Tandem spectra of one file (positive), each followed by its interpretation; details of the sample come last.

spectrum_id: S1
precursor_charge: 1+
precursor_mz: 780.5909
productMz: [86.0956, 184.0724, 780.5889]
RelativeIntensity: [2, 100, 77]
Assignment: Ion C45H83NO7P+, likely [M+H]+ of C45H82NO7P; structure open. Class: Glycerophospholipids. Confidence 0.90.
Peaks: 184.0724 C5H15NO4P+; 780.5889 precursor

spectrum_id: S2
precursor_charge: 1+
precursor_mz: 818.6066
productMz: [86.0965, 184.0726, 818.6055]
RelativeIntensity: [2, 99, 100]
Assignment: Ion C48H85NO7P+, likely [M+H]+ of C48H84NO7P; structure open. Class: Glycerophospholipids. Confidence 0.89.
Peaks: 184.0726 C5H15NO4P+; 818.6055 precursor

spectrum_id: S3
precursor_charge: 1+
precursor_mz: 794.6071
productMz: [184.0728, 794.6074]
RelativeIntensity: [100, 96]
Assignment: Ion C46H85NO7P+, likely [M+H]+ of C46H84NO7P; structure open. Confidence 0.79.
Peaks: 184.0728 C5H15NO4P+; 794.6074 precursor

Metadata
Organism or sample type: Homo sapiens
Instrument: 6545 Q-TOF LC/MS
Title: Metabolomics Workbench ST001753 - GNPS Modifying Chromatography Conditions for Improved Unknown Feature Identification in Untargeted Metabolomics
